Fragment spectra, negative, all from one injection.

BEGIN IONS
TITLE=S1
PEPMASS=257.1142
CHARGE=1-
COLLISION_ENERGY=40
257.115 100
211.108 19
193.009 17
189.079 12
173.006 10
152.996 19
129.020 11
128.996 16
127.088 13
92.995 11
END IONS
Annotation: Precursor loses CH2O2 to 211.108. The spectrum may be mixed. Retention time: 5.1 min.

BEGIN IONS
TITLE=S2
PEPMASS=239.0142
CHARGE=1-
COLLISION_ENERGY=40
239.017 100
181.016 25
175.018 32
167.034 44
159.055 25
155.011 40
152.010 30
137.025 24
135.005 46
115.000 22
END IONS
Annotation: Precursor loses SO3 to 159.055. The spectrum may be mixed. Retention time: 5.2 min.

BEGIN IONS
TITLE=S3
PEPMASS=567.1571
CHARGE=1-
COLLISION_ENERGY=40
567.155 74 C22H31O17- (precursor)
300.982 36
214.109 100
214.083 44 C10H14O5-•
173.048 11
113.024 31 C5H5O3-
111.009 13 C5H3O3-
85.029 24 C4H5O2-
71.013 24 C3H3O2-
57.034 11 C3H5O-
END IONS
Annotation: Best ion formula, uncertain: C22H31O17-. Another ion of the same compound would help confirm this. Confidence 0.79. Retention time: 5.0 min.

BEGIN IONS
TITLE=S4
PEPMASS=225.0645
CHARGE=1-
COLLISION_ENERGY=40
225.064 100 C11H10N2NaO2- (precursor)
207.027 3
204.994 3
166.026 3 C9H5NNaO- (loss of C2H5NO)
161.047 5 C9H7NO2-•
161.005 4
157.076 6 C10H9N2- (*C(N)Cc1c[nH]c2ccccc12)
130.065 43 C9H8N- (*Cc1c[nH]c2ccccc12)
129.057 4
92.995 3 C3H2NaO2-
END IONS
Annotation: Likely Tryptophan, NC(Cc1c[nH]c2ccccc12)C(=O)O (C11H12N2O2, [M+Na-2H]-). Likely class: Indoles and derivatives. Another ion of the same compound would help confirm this. Confidence 0.86. Retention time: 5.2 min.

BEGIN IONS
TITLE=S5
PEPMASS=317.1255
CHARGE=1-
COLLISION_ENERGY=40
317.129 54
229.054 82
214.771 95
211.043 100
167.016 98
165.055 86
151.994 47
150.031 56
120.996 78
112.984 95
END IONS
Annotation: Unknown. The spectrum may be mixed. Retention time: 5.0 min.

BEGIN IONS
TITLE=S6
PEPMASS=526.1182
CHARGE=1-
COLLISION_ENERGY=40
526.116 37 C20H25NNaO14- (precursor)
364.065 20 C16H14NO9-
300.991 10 C6H7NO13-•
243.048 33
214.129 29
202.012 10 C8H5NNaO4-
153.016 16 C5H6NaO4-
134.024 100 C7H4NO2-
118.029 14 C7H4NO-
71.013 17 C3H3O2-
END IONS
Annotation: [M+Na-2H]- of C20H27NO14; probably DIBOA + O-Hex-Hex, O=C1C(OC2OC(CO)C(OC3OC(CO)C(O)C(O)C3O)C(O)C2O)Oc2ccccc2N1O or a near isomer. Likely class: Benzoxazines. Another ion of the same compound would help confirm this. Confidence 0.88. Retention time: 5.2 min.

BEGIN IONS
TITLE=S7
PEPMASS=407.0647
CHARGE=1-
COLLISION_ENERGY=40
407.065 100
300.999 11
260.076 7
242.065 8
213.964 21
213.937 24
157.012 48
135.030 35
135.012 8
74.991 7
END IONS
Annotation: Unassigned. Retention time: 5.0 min.

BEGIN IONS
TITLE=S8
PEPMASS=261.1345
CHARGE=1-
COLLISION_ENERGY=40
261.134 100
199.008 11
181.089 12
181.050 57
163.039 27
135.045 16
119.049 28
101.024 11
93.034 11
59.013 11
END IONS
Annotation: Unknown. The spectrum may be mixed. Retention time: 5.1 min.

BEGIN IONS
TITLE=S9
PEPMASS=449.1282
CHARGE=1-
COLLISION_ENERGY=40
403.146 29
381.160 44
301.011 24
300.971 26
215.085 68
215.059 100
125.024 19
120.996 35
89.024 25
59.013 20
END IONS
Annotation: Best ion formula, uncertain: C16H24F3O11-. Another ion of the same compound would help confirm this. The spectrum may be mixed. Retention time: 5.0 min.

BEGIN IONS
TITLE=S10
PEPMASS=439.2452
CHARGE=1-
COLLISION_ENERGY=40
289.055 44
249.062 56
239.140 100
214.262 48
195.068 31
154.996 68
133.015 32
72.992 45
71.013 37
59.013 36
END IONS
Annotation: No annotation. The spectrum may be mixed. Retention time: 5.1 min.

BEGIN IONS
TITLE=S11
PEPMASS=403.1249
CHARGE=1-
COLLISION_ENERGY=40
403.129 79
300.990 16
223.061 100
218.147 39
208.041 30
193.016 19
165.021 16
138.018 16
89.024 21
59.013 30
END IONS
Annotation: No confident match or formula. Retention time: 5.0 min.

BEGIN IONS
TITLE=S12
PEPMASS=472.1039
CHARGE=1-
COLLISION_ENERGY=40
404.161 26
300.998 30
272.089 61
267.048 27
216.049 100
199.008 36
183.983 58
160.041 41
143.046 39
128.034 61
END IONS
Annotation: No confident match or formula. Retention time: 5.2 min.

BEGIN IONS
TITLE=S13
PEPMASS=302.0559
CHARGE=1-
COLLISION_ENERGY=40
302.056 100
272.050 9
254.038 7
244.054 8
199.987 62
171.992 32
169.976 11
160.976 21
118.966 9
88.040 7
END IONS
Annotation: Tentative formulas, best first: C8H18NO7P2- (score 0.18, explains 46%). Retention time: 5.1 min.

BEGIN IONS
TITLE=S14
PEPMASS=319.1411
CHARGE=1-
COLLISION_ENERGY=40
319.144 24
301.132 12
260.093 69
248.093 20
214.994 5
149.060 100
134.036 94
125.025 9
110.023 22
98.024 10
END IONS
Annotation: Unassigned. Retention time: 5.2 min.

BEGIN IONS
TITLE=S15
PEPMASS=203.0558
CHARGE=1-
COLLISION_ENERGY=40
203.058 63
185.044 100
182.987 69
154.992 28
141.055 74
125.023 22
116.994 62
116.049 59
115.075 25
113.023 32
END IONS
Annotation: Precursor loses H2O to 185.044. The spectrum may be mixed. Retention time: 5.2 min.

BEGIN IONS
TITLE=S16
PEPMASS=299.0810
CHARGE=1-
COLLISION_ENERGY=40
299.080 69 C10H19O8S- (precursor)
219.124 14
216.131 5
216.094 9
179.036 4
137.025 10
128.997 5
96.959 100 HO4S-
74.990 8 C2H3OS-
59.013 4 C2H3O2-
END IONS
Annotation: Best ion formula, uncertain: C10H19O8S-. Confidence 0.62. Retention time: 5.0 min.

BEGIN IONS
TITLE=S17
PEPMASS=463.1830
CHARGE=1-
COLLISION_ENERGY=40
283.123 63
283.049 89
214.093 49
214.052 79
197.045 88 C9H9O5-
167.034 79 C8H7O4-
120.997 51
89.024 63 C3H5O3-
71.013 54 C3H3O2-
59.013 100 C2H3O2-
END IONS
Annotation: Best ion formula, uncertain: C20H31O12-. Confidence 0.84. The spectrum may be mixed. Retention time: 5.2 min.

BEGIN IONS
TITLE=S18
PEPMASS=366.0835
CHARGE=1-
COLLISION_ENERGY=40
323.094 17
301.001 9
279.108 7
250.093 11
204.030 3
160.063 4
160.040 100 C9H6NO2-
134.046 37
115.004 5 C4H3O4-
71.013 4
END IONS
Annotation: Ion C16H16NO9-, likely [M-H]- of C16H17NO9; structure open. Confidence 0.86. The spectrum may be mixed. Retention time: 5.0 min.

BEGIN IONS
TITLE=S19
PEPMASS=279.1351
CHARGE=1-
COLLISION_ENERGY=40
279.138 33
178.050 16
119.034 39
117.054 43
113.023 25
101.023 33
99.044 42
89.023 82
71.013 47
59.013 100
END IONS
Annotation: Not annotated. The spectrum may be mixed. Retention time: 5.2 min.

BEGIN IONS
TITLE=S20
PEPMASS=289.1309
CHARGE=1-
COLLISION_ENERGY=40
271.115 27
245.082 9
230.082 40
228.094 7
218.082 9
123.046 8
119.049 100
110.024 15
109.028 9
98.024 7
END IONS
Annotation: No annotation. The spectrum may be mixed. Retention time: 5.2 min.

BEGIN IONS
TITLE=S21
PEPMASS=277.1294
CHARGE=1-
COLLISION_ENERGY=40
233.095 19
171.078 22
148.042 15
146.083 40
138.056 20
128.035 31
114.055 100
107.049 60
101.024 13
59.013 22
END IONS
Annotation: Unknown. The spectrum may be mixed. Retention time: 5.0 min.

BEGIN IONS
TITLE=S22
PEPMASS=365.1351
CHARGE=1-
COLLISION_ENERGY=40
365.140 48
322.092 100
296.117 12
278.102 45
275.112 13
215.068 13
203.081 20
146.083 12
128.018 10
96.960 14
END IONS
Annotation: Unassigned. The spectrum may be mixed. Retention time: 5.0 min.

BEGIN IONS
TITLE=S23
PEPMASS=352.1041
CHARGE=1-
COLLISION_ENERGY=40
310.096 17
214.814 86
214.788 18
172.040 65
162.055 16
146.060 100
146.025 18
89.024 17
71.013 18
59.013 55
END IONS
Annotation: Precursor loses C6H12O6 to 172.040. Retention time: 5.2 min.

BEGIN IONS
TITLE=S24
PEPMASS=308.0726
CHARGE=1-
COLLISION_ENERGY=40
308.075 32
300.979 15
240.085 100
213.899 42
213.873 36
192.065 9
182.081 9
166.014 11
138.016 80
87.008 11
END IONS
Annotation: No confident match or formula. Retention time: 5.0 min.

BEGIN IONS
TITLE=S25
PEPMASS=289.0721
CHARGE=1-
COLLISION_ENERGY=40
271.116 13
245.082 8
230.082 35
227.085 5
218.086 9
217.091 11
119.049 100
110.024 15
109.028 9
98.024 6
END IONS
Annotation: Unassigned. The spectrum may be mixed. Retention time: 5.1 min.

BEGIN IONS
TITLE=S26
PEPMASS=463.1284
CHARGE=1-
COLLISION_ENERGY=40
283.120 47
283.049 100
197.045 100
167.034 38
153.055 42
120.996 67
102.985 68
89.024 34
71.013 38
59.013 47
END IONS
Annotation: No confident match or formula. The spectrum may be mixed. Retention time: 5.2 min.

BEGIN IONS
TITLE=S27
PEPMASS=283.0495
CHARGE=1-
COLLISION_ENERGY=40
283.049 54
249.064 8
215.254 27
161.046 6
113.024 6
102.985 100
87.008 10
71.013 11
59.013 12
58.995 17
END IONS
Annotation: Tentative formulas, best first: C9H15O8S- (score 0.16, explains 36%). Precursor loses C6H12O6 to 102.985. Retention time: 5.2 min.

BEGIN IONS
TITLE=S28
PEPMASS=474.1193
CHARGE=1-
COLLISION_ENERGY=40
359.091 9
300.991 19
272.089 100 C12H16O7-•
216.951 40
216.924 30
201.025 15 C4H9O9-
186.001 29
170.977 18 C2H3O9-
143.045 51 C5H7N2O3-
128.034 40 C5H6NO3-
END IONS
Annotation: Best ion formula, uncertain: C18H24N3O10S-. Confidence 0.64. Retention time: 5.1 min.
Possible structures for C18H25N3O10S [M-H]- (probability): NC(CCC(=O)NC(CSc1cc(CCOO)cc(O)c1O)C(=O)NCC(=O)O)C(=O)O (in silico) 0.14; other 0.86

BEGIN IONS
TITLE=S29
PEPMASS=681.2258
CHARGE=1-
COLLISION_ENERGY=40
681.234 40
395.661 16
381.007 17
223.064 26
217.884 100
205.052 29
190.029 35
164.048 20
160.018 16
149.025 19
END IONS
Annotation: Best ion formula, uncertain: C28H41O19-. Another ion of the same compound would help confirm this. Much of the strong signal is not assigned to this ion. Retention time: 5.1 min.

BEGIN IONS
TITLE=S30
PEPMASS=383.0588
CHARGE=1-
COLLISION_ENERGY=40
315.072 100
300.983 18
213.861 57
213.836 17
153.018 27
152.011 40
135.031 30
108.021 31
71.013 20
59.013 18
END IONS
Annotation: Unknown. The spectrum may be mixed. Retention time: 5.0 min.

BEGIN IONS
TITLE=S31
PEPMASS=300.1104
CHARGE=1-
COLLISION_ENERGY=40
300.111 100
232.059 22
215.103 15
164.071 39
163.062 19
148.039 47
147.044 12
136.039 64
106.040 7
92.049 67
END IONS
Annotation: Unknown. Retention time: 5.0 min.

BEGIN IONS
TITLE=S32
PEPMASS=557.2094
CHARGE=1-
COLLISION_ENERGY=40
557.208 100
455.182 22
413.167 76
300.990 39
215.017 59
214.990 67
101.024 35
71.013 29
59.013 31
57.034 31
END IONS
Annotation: Ion formula C22H37O16-; adduct and structure open. This scan alone may not settle the call. Retention time: 5.2 min.

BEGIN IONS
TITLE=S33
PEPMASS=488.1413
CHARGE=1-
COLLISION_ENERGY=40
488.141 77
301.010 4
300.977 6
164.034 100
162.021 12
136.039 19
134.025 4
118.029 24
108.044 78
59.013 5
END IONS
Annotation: Precursor loses C12H20O10 to 164.034. Retention time: 5.1 min.

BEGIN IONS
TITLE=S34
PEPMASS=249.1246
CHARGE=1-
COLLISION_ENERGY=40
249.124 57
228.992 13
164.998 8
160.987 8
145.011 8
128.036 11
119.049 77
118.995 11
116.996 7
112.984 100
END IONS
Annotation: Unassigned. The spectrum may be mixed. Retention time: 5.1 min.

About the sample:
Species: Triticum aestivum
Instrument: Thermo Q Exactive HF-X Orbitrap
This injection: method: negative polarity, C18; material: grain; extract: 80% methanol; strain: Zhoumai 22; chromatography: Reversed phase; Thermo Hypersil GOLD C18 (100 x 2.1mm, 1.9um); sample source: wheat grains
Study: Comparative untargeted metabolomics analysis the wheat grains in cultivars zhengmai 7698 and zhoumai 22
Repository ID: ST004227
